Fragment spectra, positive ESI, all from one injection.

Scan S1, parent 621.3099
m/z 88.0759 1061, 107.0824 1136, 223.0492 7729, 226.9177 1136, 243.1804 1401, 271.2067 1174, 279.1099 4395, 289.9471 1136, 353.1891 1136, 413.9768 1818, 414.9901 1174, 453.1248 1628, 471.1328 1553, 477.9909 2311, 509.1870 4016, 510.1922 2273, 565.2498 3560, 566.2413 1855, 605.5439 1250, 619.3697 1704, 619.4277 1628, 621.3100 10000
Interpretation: Best ion formula, uncertain: C33H51O7P2+. It comes off at 594 s.

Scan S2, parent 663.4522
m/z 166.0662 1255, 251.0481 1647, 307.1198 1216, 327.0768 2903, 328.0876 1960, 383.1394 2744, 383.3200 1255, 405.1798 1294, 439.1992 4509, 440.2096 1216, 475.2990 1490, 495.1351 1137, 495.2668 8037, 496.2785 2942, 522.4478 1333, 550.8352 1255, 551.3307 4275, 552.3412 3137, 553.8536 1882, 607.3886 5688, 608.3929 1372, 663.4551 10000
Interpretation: Likely formula C42H63O4P ([M+H]+, ion C42H64O4P+). It comes off at 599 s.

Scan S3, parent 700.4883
m/z 86.0974 992, 123.1147 576, 145.0963 417, 146.9807 2194 [C2H5NaO4P+], 184.0734 3604, 211.2064 417, 262.2523 490 [C18H32N+], 355.0765 466, 372.1152 417, 413.2120 429, 473.8073 429, 495.4419 2108, 496.4437 821, 517.4247 1765 [C33H57O4+ (loss of C3H15NNaO4P)], 518.4210 1103, 641.4232 1078, 642.4095 564 [C32H62NNaO8P+ (loss of C4H10)], 696.9785 441, 698.4127 931, 698.4592 1384, 698.9473 1741, 700.4902 10000 [C36H72NNaO8P+ (precursor)]
Interpretation: Ion formula C36H72NNaO8P+; adduct and structure open. Class: Glycerophospholipids. This scan alone may not settle the call. It comes off at 607 s.

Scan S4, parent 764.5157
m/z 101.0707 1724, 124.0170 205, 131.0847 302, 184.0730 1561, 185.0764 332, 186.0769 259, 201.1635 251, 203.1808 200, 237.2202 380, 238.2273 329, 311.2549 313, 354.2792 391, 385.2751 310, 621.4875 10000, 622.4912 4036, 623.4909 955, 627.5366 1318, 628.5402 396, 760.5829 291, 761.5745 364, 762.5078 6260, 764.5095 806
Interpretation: Best ion formula, uncertain: C41H76NNaO8P+. Another ion of the same compound would help confirm this. It comes off at 609 s.

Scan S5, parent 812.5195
m/z 124.9986 487, 133.1007 390, 146.9823 507 [C2H5NaO4P+], 153.1391 1169, 161.1342 507, 184.0738 10000, 185.0702 916, 269.2287 594, 305.9756 439 [C10H6NNaO7P+], 385.2762 1414 [C28H35N+•], 625.5134 3235, 626.5262 1842, 627.5151 361, 671.5022 3879, 672.5048 2319, 673.5176 1092, 808.5002 390, 808.5815 1414, 809.5878 1355, 810.5253 975, 810.5849 945, 812.5244 4309 [C45H76NNaO8P+ (precursor)]
Interpretation: Best ion formula, uncertain: C45H76NNaO8P+. Class: Glycerophospholipids. It comes off at 614 s.

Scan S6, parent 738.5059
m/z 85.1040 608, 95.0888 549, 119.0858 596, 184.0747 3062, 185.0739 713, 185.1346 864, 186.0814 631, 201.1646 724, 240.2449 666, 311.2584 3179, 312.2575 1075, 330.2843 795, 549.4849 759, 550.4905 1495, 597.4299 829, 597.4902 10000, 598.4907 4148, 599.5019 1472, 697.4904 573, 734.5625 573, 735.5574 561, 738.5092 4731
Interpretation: Ion formula C41H73NO8P+; adduct and structure open. This scan alone may not settle the call. It comes off at 621 s.

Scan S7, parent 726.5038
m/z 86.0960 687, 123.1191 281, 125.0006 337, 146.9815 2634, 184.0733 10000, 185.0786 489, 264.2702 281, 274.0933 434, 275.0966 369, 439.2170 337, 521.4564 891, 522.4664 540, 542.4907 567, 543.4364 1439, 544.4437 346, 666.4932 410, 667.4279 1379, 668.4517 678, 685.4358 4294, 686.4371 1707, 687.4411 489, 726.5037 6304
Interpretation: Best ion formula, uncertain: C40H73NO8P+. This scan alone may not settle the call. It comes off at 623 s.

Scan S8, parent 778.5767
m/z 81.0678 517, 85.1028 494, 99.1164 418 [C7H15+], 124.9999 494 [C2H6O4P+], 133.0997 388, 146.9839 1428 [C4H4O4P+], 184.0738 10000 [C5H15NO4P+], 185.0807 828 [C9H13O4+], 386.2796 1147 [C21H41NO3P+], 389.3075 540, 425.2877 395, 572.4671 448 [C36H62NO4+], 593.4589 775, 598.4875 517, 635.5447 433, 637.5606 2439, 638.5518 1406 [C42H72NO3+ (loss of C3H9O4P)], 717.4548 707, 718.4581 767, 775.5498 608, 776.5289 3230, 778.5716 5215 [C45H81NO7P+ (precursor)]
Interpretation: Ion formula C45H81NO7P+; adduct and structure open. Class: Glycerophospholipids. This scan alone may not settle the call. It comes off at 623 s.

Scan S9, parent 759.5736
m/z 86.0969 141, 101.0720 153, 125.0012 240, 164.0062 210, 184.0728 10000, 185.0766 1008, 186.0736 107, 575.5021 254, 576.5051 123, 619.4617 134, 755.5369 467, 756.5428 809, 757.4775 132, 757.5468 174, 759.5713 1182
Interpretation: A weak lead: PC 34:2, C42H80NO8P, [M+H]+. What was isolated is the M+1 isotope of that ion. It comes off at 623 s.

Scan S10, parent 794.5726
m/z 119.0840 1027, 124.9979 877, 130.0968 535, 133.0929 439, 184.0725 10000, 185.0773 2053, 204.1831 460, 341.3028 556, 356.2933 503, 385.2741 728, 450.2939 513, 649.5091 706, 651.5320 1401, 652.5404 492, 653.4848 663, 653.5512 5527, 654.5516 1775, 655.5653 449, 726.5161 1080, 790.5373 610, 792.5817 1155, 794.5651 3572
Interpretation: Mass differences fit C2H8NO4P to 653.5512. Small ions: 130.0968 C5H12N3O+. It comes off at 624 s.

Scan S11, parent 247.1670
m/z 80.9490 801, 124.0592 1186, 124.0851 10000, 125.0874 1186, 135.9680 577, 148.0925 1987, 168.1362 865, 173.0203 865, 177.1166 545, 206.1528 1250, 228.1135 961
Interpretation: Best ion formula, uncertain: C12H19N6+. This scan alone may not settle the call. Much of the strong signal is not assigned to this ion. It comes off at 627 s.

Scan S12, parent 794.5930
m/z 81.0709 223, 83.0852 274, 124.9998 340, 130.0598 213, 133.0992 228, 146.9802 198, 184.0733 10000 [C5H15NO4P+], 185.0784 679, 203.1781 345, 267.2715 309, 341.3030 248, 387.2844 208, 536.5378 233, 651.5335 304, 652.5211 269, 653.5516 4248, 654.5513 1384, 655.5126 289, 655.5565 664, 791.5721 390, 792.5604 512, 794.5932 3735 [C42H85NO10P+ (precursor)]
Interpretation: Best ion formula, uncertain: C42H85NO10P+. Class: Glycerophospholipids. It comes off at 629 s.

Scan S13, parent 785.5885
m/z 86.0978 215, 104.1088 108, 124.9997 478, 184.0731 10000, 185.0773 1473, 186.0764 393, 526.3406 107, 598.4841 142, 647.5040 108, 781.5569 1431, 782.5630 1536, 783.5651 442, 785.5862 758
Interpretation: Probably PC 36:3, C44H82NO8P, as [M+H]+. What was isolated is the M+1 isotope of that ion. It comes off at 636 s.

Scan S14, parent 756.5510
m/z 86.0957 550 [C5H12N+], 146.9820 3083, 164.9920 559, 184.0735 9082 [C5H15NO4P+], 361.2773 462, 362.2879 684 [C19H40NO5+], 551.5024 1137 [C35H67O4+], 552.4978 402 [C34H66NO4+], 570.4523 569, 571.4712 393 [C37H63O4+ (loss of C5H16NO4P)], 573.4832 1707, 574.4879 606, 612.5544 467 [C37H74NO5+ (loss of C5H5O3P)], 613.5579 1322, 614.5543 559, 694.4489 435, 697.4764 2072 [C39H70O8P+ (loss of C3H9N)], 698.4838 911 [C39H71O8P+•], 752.5239 1040, 753.5298 2644, 754.5355 2339, 756.5515 10000 [C42H79NO8P+ (precursor)]
Interpretation: Likely formula C42H78NO8P ([M+H]+, ion C42H79NO8P+). Class: Glycerophospholipids. It comes off at 637 s.

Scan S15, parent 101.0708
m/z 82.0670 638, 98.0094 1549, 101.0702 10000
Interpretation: Best ion formula, uncertain: C4H9N2O+. This scan alone may not settle the call. It comes off at 641 s.

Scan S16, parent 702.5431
m/z 86.0960 351, 95.0846 362, 124.9982 446, 135.1190 292, 184.0728 10000 [C5H15NO4P+], 185.0737 372, 264.2679 340, 311.2570 526 [C19H35O3+], 313.2749 2952 [C22H35N+•], 314.2675 425 [C18H36NO3+], 339.2898 1542 [C21H39O3+], 340.2925 367, 364.2639 771 [C25H34NO+], 365.2698 239, 390.2747 654 [C20H41NO4P+], 392.2788 367, 462.3048 532, 561.5209 1185 [C37H69O3+ (loss of C2H8NO4P)], 562.5233 383, 698.9555 276, 699.4567 372, 702.5433 2646 [C39H77NO7P+ (precursor)]
Interpretation: Best ion formula, uncertain: C39H77NO7P+. Class: Glycerophospholipids. It comes off at 654 s.

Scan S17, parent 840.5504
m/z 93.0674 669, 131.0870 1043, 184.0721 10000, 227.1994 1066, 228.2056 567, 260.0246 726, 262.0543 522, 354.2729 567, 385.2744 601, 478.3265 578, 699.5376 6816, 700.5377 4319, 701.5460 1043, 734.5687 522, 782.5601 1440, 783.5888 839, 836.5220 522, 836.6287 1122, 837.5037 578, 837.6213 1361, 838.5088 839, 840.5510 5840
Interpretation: Best ion formula, uncertain: C49H79NO8P+. It comes off at 655 s.

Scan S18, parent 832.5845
m/z 86.0966 851 [C5H12N+], 146.9814 931 [C2H5NaO4P+], 176.1444 317, 184.0744 10000 [C12H10NO+], 203.1332 594, 268.0036 703, 283.9711 376, 309.1382 356, 425.0313 366, 479.3342 406, 561.2449 327, 645.4777 465, 649.5138 2803, 650.5190 1654, 651.5345 564 [C43H71O4+ (loss of C3H13NNaO4P)], 734.5762 505, 770.4847 337, 773.5082 2040 [C43H75NaO8P+ (loss of C3H9N)], 774.5178 1188 [C43H76NaO8P+•], 829.5537 416, 830.5607 693, 832.5824 7671 [C46H84NNaO8P+ (precursor)]
Interpretation: Best ion formula, uncertain: C46H84NNaO8P+. Class: Glycerophospholipids. It comes off at 660 s.

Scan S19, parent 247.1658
m/z 108.0629 366, 124.0646 732, 124.0876 10000 [C6H10N3+ (loss of C6H9N3)], 147.0897 707, 148.0877 1219, 197.0098 536, 206.0419 536, 229.1368 439, 247.1650 1854 [C12H19N6+ (precursor)]
Interpretation: Best ion formula, uncertain: C12H19N6+. This scan alone may not settle the call. It comes off at 660 s.

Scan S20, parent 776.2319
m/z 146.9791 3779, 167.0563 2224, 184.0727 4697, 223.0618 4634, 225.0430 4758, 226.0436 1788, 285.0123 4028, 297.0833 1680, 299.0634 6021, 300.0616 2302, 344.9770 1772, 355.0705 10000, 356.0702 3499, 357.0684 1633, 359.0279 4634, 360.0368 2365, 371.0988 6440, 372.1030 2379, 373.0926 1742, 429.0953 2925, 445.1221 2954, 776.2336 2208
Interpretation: Likely siloxane background ion. It comes off at 678 s.

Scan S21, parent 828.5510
m/z 86.0954 792 [C5H12N+], 143.0894 221, 146.9811 2028 [C2H5NaO4P+], 184.0736 3794, 279.9605 245, 293.9804 268, 441.2409 519, 478.3199 268, 513.2308 262, 577.5342 320 [C41H69O+], 623.4895 967, 624.4957 251, 645.4869 3398, 646.4925 478, 647.4838 565, 649.5146 635, 769.4799 2307 [C43H71NaO8P+ (loss of C3H9N)], 770.4901 1072, 771.5059 285, 774.5051 350, 826.5660 239, 828.5520 10000 [C46H80NNaO8P+ (precursor)]
Interpretation: Best ion formula, uncertain: C46H80NNaO8P+. Class: Glycerophospholipids. It comes off at 679 s.

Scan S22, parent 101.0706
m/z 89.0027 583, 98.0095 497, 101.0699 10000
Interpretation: Ion formula C4H9N2O+; adduct and structure open. This scan alone may not settle the call. It comes off at 683 s.

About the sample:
Mass spectrometer: maXis
Sample: run type: pooled QC
Study: CalTech murine model autism study
